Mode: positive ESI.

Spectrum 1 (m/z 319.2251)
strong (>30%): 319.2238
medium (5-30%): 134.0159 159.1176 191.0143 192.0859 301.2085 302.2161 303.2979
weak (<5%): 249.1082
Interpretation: Tentative composition C18H32NaO3+. A better scan would help confirm this. tR 356 s.

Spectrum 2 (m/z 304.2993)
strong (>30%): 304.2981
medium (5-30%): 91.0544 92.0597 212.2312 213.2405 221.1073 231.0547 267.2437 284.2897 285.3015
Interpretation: Tentative composition C21H38N+. tR 339 s.

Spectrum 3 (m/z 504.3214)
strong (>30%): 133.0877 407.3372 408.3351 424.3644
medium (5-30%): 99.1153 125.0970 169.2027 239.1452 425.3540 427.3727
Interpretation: Tentative composition C22H50NO9S+. A better scan would help confirm this. tR 366 s.

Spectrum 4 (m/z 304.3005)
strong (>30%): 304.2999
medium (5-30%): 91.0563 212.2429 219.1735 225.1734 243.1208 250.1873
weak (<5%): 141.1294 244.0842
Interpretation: Tentative composition C21H38N+. tR 342 s.

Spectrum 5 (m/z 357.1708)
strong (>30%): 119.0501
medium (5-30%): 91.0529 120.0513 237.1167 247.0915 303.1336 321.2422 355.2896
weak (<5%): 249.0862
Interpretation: Tentative composition C21H25O5+. A better scan would help confirm this. Estimated probability 0.72. tR 331 s.
Fragment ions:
  91.0529 = C7H7+
  119.0501 = C8H7O+

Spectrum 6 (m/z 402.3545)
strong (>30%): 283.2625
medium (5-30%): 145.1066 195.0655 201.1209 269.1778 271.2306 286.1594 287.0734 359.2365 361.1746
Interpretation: Ion formula C23H48NO4+; adduct and structure open. A better scan would help confirm this. tR 359 s.

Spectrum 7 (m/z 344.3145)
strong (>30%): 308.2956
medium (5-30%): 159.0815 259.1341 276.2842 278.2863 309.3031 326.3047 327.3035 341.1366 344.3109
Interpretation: Ion C20H42NO3+, likely [M+H]+ of C20H41NO3; structure open. Estimated probability 0.84. tR 326 s.
Fragment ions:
  308.2956 = C20H38NO+ (loss of 2 H2O)
  326.3047 = C20H40NO2+ (loss of H2O)

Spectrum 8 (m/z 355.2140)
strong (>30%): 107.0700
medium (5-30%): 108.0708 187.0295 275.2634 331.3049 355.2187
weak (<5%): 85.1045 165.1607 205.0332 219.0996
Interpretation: Ion C16H35O6S+, likely [M+H]+ of C16H34O6S; structure open. A better scan would help confirm this. Estimated probability 0.70. tR 355 s.
Fragment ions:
  107.0700 = C4H11O3+
  355.2187 = precursor
Possible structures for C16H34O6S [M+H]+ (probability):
  2-(2-dodecoxyethoxy)ethyl hydrogen sulfate, CCCCCCCCCCCCOCCOCCOS(=O)(=O)O 29%
  dodecyl 2-(2-hydroxyethoxy)ethyl sulfate, CCCCCCCCCCCCOS(=O)(=O)OCCOCCO 9%
  not listed 62%

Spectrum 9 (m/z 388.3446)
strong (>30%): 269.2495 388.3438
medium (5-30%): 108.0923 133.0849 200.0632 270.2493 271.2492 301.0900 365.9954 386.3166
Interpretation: Ion formula C22H46NO4+; adduct and structure open. A better scan would help confirm this. tR 343 s.

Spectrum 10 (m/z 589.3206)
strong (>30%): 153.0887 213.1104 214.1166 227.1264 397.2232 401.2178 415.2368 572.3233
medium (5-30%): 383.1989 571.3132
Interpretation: Ion formula C29H49O12+; adduct and structure open. A better scan would help confirm this. tR 310 s.

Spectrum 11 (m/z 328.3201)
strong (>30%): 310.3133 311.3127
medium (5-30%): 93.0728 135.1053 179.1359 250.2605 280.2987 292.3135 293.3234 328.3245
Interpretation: Ion formula C20H42NO2+; adduct and structure open. tR 359 s.

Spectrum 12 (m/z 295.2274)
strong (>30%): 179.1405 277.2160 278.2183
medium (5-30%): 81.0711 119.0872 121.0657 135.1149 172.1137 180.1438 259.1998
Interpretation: Ion formula C18H31O3+; adduct and structure open. A better scan would help confirm this. Much of the strong signal is not assigned to this ion. tR 365 s.

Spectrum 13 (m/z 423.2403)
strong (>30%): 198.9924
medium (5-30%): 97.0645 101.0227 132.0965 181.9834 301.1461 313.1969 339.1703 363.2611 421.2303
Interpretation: Tentative composition C20H39O7S+. A better scan would help confirm this. tR 368 s.

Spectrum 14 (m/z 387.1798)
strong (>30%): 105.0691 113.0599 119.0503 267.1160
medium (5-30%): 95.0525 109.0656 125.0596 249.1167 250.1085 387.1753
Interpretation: Tentative composition C22H27O6+. Estimated probability 0.83. tR 307 s.
Fragment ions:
  105.0691 = C8H9+
  109.0656 = C7H9O+
  113.0599 = C6H9O2+
  119.0503 = C8H7O+
  125.0596 = C7H9O2+
  267.1160 = C21H15+
  387.1753 = precursor
Possible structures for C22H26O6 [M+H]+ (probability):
  Cc1ccc(C2OC3COC(c4ccc(C)cc4)OC3C(C(O)CO)O2)cc1 38%
  Cc1ccc(C2OCC(C(O)C(O)C3COC(c4ccc(C)cc4)O3)O2)cc1 6%
  CCC(C)CC(OOC(=O)c1cccc(C)c1)OOC(=O)c1cccc(C)c1 3%
  not listed 53%

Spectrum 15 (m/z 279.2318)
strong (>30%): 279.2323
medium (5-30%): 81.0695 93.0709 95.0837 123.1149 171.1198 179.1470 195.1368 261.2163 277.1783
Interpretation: Ion formula C18H31O2+; adduct and structure open. tR 355 s.

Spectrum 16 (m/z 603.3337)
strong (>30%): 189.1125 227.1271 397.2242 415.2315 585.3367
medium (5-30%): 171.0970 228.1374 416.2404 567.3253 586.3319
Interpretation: Tentative composition C30H51O12+. tR 318 s.
Fragment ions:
  189.1125 = C9H17O4+
  227.1271 = C12H19O4+
  397.2242 = C21H33O7+
  415.2315 = C21H35O8+
  416.2404 = C21H36O8+•
  586.3319 = C30H50O11+•

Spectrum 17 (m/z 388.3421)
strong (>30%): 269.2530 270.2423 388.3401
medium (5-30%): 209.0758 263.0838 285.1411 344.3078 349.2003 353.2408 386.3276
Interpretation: Ion formula C22H46NO4+; adduct and structure open. A better scan would help confirm this. Much of the strong signal is not assigned to this ion. tR 342 s.

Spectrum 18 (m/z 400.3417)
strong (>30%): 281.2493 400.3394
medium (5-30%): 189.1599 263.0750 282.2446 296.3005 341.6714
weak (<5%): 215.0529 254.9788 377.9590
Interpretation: Ion formula C23H46NO4+; adduct and structure open. A better scan would help confirm this. Estimated probability 0.93. tR 340 s.
Fragment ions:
  281.2493 = C18H33O2+
  282.2446 = C17H32NO2+
  400.3394 = precursor

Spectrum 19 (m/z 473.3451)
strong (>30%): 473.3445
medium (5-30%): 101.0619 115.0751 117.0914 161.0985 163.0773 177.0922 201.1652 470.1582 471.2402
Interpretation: Ion formula C24H50NaO7+; adduct and structure open. This ion alone may not settle the call. tR 369 s.

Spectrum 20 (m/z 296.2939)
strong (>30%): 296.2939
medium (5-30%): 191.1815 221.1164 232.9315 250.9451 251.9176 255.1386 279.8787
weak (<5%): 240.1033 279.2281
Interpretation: Tentative composition C19H38NO+. A better scan would help confirm this. tR 351 s.

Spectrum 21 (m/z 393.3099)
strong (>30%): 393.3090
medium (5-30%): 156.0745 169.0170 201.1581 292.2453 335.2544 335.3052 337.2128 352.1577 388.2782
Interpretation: Tentative composition C21H42N2NaO3+. A better scan would help confirm this. tR 317 s.

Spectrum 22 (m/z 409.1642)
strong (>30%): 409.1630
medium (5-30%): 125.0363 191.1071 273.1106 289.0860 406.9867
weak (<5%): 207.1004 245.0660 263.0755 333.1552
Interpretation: Tentative composition C22H26NaO6+. A better scan would help confirm this. Estimated probability 0.69. tR 307 s.
Fragment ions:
  191.1071 = C12H15O2+
  289.0860 = C19H13O3+
  409.1630 = precursor
Possible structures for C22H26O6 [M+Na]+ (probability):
  Cc1ccc(C2OC3COC(c4ccc(C)cc4)OC3C(C(O)CO)O2)cc1 13%
  not listed 87%

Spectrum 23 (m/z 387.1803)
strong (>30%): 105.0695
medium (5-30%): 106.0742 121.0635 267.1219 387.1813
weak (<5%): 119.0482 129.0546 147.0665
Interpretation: [M+H]+ of C22H26O6; best candidate, uncertain: Cc1ccc(C2OC3COC(c4ccc(C)cc4)OC3C(C(O)CO)O2)cc1. Estimated probability 0.51. tR 290 s.
Fragment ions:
  105.0695 = C8H9+
  121.0635 = C8H9O+
  267.1219 = C14H19O5+
  387.1813 = precursor
Possible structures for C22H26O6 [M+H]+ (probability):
  Cc1ccc(C2OC3COC(c4ccc(C)cc4)OC3C(C(O)CO)O2)cc1 51%
  Cc1ccc(C2OCC(C3OC(c4ccc(C)cc4)OC3C(O)CO)O2)cc1 5%
  Cc1ccc(C2OCC(C(O)C(O)C3COC(c4ccc(C)cc4)O3)O2)cc1 4%
  not listed 40%

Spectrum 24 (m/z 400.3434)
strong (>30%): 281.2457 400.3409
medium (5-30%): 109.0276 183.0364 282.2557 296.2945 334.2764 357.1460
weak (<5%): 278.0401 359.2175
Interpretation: Tentative composition C23H46NO4+. A better scan would help confirm this. Estimated probability 0.88. tR 342 s.
Fragment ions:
  109.0276 = C6H5O2+
  281.2457 = C18H33O2+
  296.2945 = C19H38NO+
  400.3409 = precursor

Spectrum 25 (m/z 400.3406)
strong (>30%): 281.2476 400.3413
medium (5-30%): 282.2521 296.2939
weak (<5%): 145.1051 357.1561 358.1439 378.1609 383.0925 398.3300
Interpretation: Tentative composition C23H46NO4+. A better scan would help confirm this. Estimated probability 0.88. tR 346 s.
Fragment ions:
  281.2476 = C18H33O2+
  296.2939 = C19H38NO+
  400.3413 = precursor

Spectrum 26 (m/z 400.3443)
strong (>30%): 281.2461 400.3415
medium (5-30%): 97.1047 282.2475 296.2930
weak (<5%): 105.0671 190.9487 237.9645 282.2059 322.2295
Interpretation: Tentative composition C23H46NO4+. A better scan would help confirm this. Estimated probability 0.85. tR 347 s.
Fragment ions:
  281.2461 = C18H33O2+
  296.2930 = C19H38NO+
  400.3415 = precursor

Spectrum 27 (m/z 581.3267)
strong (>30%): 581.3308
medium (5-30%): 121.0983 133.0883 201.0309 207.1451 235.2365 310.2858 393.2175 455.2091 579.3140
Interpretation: Tentative composition C29H50NaO10+. This ion alone may not settle the call. tR 380 s.

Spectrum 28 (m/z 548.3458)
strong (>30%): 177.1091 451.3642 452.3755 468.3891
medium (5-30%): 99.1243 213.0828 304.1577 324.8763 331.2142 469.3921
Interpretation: Tentative composition C24H54NO10S+. A better scan would help confirm this. tR 369 s.

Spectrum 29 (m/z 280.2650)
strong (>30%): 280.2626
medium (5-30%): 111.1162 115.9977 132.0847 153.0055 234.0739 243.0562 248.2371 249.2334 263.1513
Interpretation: Tentative composition C18H34NO+. A better scan would help confirm this. tR 296 s.

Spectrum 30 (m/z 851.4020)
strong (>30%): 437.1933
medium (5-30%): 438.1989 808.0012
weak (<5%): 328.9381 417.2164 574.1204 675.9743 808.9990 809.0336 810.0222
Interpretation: Tentative composition C48H60NaO12+. Estimated probability 0.79. tR 316 s.

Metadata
Species: Homo sapiens
Acquired on: maXis
Preparation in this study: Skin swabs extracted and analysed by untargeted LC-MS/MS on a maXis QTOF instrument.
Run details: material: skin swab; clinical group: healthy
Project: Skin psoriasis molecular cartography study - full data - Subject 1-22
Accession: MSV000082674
